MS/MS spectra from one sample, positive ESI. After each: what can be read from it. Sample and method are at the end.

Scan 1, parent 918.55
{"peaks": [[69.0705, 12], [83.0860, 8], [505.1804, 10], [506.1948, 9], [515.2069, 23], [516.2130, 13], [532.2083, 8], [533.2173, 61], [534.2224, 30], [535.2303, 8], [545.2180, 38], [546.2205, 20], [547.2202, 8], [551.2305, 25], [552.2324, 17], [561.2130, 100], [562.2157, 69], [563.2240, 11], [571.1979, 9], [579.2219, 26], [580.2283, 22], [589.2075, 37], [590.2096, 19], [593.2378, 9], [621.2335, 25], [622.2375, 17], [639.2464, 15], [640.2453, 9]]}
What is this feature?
By mass alone: 83.0860 C6H11+, 69.0705 C5H9+. Retention time: 591 s.

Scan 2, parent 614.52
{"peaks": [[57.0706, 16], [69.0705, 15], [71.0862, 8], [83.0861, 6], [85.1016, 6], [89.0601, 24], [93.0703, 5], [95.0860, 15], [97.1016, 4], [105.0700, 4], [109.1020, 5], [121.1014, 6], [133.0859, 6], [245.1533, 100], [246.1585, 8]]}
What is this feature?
By mass alone: 95.0860 C7H11+, 89.0601 C4H9O2+, 85.1016 C6H13+, 83.0861 C6H11+, 71.0862 C5H11+, 69.0705 C5H9+, 57.0706 C4H9+. Commonly read as 89.0601 (polyethylene glycol unit), though other structures fit. Retention time: 598 s.

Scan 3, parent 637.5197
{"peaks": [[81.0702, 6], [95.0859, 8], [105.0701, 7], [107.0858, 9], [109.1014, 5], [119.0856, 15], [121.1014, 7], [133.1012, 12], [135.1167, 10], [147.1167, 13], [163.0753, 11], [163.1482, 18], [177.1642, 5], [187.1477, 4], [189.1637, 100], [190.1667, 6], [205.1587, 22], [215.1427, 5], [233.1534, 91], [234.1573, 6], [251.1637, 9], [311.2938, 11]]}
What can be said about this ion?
By mass alone: 163.1482 C12H19+, 147.1167 C11H15+, 119.0856 C9H11+, 107.0858 C8H11+, 105.0701 C8H9+, 95.0859 C7H11+, 81.0702 C6H9+. Retention time: 601 s.

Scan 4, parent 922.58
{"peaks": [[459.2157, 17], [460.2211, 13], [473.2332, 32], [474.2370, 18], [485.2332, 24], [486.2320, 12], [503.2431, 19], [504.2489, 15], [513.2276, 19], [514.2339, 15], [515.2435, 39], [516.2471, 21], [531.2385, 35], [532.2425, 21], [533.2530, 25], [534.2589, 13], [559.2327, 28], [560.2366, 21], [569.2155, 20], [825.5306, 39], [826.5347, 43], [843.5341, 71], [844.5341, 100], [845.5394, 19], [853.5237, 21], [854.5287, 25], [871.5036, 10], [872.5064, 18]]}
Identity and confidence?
No confident match or formula. Retention time: 601 s.

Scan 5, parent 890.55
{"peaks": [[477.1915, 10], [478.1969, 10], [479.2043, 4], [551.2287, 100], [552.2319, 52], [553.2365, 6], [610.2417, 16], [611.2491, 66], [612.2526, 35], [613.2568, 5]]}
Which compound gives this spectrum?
C54H73N4O7+; most likely C54H72N4O7 as [M+H]+. No structure assigned. Class: Tetrapyrroles and derivatives. What was isolated is the M+1 isotope of that ion. Retention time: 607 s.

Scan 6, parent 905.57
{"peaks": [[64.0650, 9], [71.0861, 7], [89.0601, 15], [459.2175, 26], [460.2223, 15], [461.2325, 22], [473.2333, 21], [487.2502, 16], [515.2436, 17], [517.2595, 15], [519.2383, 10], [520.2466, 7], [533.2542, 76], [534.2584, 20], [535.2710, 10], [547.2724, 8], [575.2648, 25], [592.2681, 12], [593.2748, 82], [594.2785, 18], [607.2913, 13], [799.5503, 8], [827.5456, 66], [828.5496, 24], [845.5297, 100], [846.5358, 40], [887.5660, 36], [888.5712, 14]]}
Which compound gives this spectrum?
Ion formula probably C55H75N4O7+. What was isolated is the M+2 isotope of that ion. Retention time: 608 s.

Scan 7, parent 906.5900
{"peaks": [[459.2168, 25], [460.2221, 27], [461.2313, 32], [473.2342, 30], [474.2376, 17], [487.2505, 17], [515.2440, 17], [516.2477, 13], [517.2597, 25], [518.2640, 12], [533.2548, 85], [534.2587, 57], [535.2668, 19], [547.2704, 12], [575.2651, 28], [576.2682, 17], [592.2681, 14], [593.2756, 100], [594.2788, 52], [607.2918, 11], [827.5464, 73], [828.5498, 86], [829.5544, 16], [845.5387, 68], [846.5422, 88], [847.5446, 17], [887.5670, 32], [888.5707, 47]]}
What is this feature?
Unassigned. Retention time: 609 s.

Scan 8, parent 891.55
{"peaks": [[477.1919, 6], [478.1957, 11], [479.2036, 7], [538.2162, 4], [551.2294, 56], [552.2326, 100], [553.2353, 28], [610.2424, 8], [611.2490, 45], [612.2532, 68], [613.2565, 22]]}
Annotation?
Ion formula probably C54H73N4O7+. What was isolated is the M+2 isotope of that ion. Retention time: 609 s.

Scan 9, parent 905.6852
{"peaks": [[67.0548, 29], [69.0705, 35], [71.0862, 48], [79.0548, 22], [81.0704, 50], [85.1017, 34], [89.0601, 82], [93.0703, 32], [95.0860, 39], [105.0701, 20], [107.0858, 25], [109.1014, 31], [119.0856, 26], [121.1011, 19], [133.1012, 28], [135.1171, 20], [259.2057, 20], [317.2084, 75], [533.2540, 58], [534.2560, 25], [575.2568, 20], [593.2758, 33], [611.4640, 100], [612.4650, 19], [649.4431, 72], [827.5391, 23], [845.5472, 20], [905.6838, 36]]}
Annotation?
By mass alone: 109.1014 C8H13+, 95.0860 C7H11+, 93.0703 C7H9+, 89.0601 C4H9O2+, 85.1017 C6H13+, 81.0704 C6H9+, 71.0862 C5H11+, 69.0705 C5H9+. Commonly read as 89.0601 (polyethylene glycol unit), though other structures fit. Retention time: 629 s.

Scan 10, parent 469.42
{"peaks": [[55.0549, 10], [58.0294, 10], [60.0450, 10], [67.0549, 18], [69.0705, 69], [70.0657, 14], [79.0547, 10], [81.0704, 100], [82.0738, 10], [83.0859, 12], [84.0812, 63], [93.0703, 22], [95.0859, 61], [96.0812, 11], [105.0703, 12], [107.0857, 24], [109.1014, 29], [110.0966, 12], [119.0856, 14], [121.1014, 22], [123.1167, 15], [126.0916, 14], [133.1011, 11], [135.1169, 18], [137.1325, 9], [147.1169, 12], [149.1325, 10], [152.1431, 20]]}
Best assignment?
By mass alone: 152.1431 C10H18N+, 109.1014 C8H13+, 107.0857 C8H11+, 95.0859 C7H11+, 93.0703 C7H9+, 84.0812 C5H10N+, 81.0704 C6H9+, 69.0705 C5H9+. Commonly read as 84.0812 (lysine or pipecolate immonium), though other structures fit. Retention time: 631 s.

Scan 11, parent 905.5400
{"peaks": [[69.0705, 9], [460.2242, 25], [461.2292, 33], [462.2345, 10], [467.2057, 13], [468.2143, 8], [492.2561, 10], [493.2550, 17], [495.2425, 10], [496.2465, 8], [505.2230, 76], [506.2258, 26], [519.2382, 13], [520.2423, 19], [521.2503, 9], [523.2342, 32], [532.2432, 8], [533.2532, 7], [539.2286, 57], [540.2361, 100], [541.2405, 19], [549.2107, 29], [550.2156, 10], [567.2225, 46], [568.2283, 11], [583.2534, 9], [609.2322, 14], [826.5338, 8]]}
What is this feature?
By mass alone: 69.0705 C5H9+. Retention time: 641 s.

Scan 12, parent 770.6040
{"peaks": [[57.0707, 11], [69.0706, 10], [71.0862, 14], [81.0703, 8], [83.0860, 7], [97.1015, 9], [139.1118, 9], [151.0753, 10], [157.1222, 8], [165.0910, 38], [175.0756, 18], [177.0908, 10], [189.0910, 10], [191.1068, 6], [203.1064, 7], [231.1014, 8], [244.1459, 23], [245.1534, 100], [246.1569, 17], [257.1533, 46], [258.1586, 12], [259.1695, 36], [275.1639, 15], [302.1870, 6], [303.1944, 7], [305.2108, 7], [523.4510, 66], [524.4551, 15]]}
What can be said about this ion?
By mass alone: 157.1222 C9H17O2+, 139.1118 C9H15O+, 97.1015 C7H13+, 83.0860 C6H11+, 81.0703 C6H9+, 71.0862 C5H11+, 69.0706 C5H9+. Retention time: 657 s.

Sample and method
Sample origin: Euphorbiaceae
Instrument: Q-Exactive Plus
Preparation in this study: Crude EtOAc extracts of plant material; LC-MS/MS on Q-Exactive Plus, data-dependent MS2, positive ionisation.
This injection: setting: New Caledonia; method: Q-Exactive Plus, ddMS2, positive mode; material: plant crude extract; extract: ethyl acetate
Dataset: New Caledonian Euphorbiaceae part2
